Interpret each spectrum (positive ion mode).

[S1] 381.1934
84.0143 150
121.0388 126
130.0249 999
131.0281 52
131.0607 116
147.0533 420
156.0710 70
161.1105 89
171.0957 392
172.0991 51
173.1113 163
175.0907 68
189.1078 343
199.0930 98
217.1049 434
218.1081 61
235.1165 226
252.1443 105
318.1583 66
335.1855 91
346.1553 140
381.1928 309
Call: Mass differences fit H2O + NH3 to 346.1553. Retention time: 183 s.

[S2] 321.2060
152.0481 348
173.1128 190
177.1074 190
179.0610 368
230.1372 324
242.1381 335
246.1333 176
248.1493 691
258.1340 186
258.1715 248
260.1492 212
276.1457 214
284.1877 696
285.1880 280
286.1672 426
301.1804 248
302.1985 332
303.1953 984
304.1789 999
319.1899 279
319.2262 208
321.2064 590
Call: Mass differences fit NH3 to 304.1789, H2O to 303.1953, H2O + NH3 to 286.1672. Retention time: 181 s.

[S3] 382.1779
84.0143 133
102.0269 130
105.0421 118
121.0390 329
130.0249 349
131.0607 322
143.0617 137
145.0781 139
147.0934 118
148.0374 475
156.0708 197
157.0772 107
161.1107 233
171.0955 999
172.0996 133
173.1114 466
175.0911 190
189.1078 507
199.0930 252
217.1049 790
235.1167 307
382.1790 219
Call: Unknown. Retention time: 189 s.

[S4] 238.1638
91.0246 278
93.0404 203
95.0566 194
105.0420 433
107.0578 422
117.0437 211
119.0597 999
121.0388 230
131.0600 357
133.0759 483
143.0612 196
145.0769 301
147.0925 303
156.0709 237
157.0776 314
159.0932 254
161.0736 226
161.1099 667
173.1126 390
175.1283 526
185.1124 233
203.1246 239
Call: By mass alone: 119.0597 C7H7N2+. Retention time: 184 s.

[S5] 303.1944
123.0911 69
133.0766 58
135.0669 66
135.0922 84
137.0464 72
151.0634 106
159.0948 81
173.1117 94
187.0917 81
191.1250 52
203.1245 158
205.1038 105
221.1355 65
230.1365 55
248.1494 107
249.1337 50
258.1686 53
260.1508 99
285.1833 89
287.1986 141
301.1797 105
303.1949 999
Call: Mass differences fit H2O to 285.1833. By mass alone: 123.0911 C7H11N2+. Retention time: 192 s.

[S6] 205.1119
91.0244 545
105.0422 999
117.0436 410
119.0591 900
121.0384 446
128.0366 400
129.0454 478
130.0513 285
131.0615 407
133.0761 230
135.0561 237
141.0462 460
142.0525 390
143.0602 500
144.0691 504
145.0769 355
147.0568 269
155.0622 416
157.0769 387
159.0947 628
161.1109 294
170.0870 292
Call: No annotation. Retention time: 194 s.

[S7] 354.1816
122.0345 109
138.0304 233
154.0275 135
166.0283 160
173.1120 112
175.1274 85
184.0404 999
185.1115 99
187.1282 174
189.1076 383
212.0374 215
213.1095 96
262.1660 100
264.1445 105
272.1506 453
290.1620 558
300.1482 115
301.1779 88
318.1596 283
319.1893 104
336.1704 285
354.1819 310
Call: Ion formula probably C20H24N3O3+. Retention time: 178 s.

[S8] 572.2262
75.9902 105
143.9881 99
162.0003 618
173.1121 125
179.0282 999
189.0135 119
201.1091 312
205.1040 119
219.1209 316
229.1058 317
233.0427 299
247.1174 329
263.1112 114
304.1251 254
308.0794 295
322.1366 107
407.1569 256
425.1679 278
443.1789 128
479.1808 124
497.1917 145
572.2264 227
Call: Mass differences fit C2H5NO2 to 497.1917. Retention time: 198 s.

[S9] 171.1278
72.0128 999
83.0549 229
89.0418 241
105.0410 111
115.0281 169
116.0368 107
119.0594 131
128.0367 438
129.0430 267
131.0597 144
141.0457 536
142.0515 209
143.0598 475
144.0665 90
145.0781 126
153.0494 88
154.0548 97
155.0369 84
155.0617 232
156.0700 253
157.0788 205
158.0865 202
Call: No confident match or formula. Retention time: 193 s.

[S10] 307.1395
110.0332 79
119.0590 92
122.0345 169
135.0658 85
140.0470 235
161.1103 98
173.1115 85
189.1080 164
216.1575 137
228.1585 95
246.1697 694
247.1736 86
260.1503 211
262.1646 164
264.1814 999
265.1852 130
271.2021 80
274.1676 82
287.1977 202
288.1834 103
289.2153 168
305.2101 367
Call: By mass alone: 122.0345 C5H4N3O+. Retention time: 197 s.

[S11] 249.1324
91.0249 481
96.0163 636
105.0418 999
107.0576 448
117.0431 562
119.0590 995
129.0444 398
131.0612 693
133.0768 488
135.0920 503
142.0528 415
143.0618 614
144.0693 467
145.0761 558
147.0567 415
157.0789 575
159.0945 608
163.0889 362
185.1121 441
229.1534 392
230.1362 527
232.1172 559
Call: By mass alone: 135.0920 C8H11N2+, 129.0444 C8H5N2+. Retention time: 191 s.

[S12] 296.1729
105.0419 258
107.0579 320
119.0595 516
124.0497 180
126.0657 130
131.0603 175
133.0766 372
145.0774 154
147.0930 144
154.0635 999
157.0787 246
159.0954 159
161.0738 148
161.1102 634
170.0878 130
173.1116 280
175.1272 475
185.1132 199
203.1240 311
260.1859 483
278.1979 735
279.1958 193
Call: By mass alone: 126.0657 C5H8N3O+, 124.0497 C5H6N3O+. Retention time: 186 s.

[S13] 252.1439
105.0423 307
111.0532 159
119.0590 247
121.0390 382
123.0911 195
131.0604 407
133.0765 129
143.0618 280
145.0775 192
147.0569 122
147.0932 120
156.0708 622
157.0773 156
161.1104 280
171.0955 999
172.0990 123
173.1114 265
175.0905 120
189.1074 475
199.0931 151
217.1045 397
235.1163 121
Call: Mass differences fit NH3 to 235.1163. By mass alone: 123.0911 C7H11N2+. Retention time: 186 s.

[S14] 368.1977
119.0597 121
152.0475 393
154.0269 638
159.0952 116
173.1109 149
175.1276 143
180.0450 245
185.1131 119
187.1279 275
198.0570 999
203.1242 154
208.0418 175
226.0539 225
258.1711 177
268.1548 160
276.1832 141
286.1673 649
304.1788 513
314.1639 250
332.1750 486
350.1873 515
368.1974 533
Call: Mass differences fit H2O to 350.1873, 2 H2O to 332.1750, 3 H2O to 314.1639. By mass alone: 119.0597 C7H7N2+. Retention time: 188 s.

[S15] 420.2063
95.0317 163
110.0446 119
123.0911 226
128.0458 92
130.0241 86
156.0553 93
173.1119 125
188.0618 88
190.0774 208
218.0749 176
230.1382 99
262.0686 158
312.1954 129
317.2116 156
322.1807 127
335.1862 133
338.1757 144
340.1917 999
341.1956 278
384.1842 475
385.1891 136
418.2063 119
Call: Mass differences fit 2 H2O to 384.1842. By mass alone: 156.0553 C9H6N3+, 123.0911 C7H11N2+. Retention time: 189 s.

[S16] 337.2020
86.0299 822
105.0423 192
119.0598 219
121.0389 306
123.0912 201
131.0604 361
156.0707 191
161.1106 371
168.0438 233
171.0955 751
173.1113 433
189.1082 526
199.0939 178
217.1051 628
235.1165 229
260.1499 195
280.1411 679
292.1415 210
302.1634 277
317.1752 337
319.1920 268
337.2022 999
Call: Mass differences fit H2O + NH3 to 302.1634. By mass alone: 123.0912 C7H11N2+, 119.0598 C7H7N2+. Retention time: 183 s.

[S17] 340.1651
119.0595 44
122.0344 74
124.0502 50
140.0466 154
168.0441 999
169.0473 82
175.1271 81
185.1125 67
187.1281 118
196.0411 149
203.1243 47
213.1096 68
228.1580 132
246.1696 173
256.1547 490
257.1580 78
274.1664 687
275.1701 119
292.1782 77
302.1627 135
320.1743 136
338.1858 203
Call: By mass alone: 124.0502 C5H6N3O+, 122.0344 C5H4N3O+. Retention time: 185 s.

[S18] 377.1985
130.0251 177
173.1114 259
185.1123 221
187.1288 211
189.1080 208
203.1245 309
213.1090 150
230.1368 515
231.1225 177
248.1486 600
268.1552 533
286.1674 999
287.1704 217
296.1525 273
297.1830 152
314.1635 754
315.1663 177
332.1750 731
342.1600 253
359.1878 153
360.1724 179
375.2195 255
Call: Mass differences fit NH3 to 360.1724, H2O to 359.1878, H2O + NH3 to 342.1600, CH3NO to 332.1750. Retention time: 199 s.

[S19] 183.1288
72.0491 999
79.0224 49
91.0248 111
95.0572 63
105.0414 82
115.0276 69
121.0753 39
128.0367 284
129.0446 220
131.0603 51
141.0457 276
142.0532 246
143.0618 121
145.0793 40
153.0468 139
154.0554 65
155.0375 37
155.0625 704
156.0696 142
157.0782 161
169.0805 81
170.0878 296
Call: Unknown. Retention time: 195 s.

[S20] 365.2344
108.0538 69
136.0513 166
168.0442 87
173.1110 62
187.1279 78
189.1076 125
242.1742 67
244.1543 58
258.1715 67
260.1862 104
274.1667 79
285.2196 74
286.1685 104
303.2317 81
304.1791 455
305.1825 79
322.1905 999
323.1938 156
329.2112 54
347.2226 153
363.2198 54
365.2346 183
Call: Ion formula probably C21H33O5+. This spectrum alone may not be enough to confirm it. Some main peaks are unassigned, so the spectrum may be mixed. Retention time: 200 s.

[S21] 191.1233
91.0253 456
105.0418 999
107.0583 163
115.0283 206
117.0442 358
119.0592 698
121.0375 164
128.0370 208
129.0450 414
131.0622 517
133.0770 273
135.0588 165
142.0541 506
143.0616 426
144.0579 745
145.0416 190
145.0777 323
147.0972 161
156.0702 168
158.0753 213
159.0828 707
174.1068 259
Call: Unassigned. Retention time: 192 s.

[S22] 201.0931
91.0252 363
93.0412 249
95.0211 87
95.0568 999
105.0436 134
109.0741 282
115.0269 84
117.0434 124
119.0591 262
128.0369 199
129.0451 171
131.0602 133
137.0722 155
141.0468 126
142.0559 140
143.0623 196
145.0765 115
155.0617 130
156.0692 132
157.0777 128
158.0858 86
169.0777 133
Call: Not annotated. Retention time: 198 s.

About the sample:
Source given for the study: Several mushrooms species
Mass spectrometer: impact HD
Sample metadata: setting: wild collected, mushroom festival, rural; material: mushroom fruiting body tissue; extract: methanol
Dataset: Mount Pisgah Mushrooms 2019 Samples
